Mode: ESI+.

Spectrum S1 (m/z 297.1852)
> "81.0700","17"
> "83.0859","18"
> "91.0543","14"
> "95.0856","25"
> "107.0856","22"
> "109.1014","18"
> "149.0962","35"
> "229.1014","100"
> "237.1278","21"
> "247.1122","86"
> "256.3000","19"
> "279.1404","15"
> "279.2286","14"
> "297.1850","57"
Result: Best ion formula, uncertain: C20H25O2+. tR 10.1 min.

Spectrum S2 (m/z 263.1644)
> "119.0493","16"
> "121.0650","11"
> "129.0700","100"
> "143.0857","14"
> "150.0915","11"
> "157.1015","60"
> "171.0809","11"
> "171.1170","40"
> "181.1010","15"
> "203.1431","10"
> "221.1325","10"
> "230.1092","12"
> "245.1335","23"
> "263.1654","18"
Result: Ion C16H23O3+, likely [M+H]+ of C16H22O3; structure open. tR 10.6 min.

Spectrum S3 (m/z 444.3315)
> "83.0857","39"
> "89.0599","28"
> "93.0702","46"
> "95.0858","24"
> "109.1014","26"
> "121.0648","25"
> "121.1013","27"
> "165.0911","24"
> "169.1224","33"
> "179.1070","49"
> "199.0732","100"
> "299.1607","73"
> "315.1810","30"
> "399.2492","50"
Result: Ion formula C24H46NO6+; adduct and structure open. tR 10.5 min.

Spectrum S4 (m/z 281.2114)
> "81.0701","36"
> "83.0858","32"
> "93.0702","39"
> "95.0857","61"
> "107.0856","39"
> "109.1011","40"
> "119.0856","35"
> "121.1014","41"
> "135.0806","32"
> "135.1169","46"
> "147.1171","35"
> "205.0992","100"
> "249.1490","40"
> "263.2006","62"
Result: Mass differences fit H2O to 263.2006. Ion formula C17H29O3+; adduct and structure open. tR 9.9 min.

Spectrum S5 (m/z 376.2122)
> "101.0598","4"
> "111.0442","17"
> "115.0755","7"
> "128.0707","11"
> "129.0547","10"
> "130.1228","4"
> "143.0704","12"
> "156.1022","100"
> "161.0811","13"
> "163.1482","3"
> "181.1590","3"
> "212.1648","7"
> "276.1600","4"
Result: Ion C21H30NO5+, likely [M+H]+ of C21H29NO5; structure open. tR 10.3 min.

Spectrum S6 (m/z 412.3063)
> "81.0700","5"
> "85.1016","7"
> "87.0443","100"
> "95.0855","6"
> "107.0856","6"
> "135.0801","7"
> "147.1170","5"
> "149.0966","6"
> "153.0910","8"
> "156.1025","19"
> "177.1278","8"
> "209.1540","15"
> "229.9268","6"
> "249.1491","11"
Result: Tentatively the lipid FA 18:1 amide of glutamic acid (C23H41NO5, [M+H]+). tR 11.1 min.

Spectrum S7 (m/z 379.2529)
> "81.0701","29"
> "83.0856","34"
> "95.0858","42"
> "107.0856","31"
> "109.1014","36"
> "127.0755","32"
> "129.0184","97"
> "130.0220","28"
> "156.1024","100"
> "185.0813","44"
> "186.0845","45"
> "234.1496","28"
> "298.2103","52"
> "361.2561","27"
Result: Best ion formula, uncertain: C18H36NO7+. What was isolated is the M+1 isotope of that ion. tR 10.6 min.

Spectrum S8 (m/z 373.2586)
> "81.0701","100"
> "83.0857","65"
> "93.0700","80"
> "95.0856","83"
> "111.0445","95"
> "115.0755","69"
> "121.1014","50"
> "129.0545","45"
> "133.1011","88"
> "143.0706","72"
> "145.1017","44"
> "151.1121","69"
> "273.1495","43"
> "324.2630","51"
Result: Best ion formula, uncertain: C20H37O6+. tR 10.9 min.

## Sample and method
Source given for the study: environmental samples
Instrument: Q Exactive
Material: reef water dissolved organic matter
Setting: coral reef
Data set: Moorea2021 Diel PearlJam Recharge
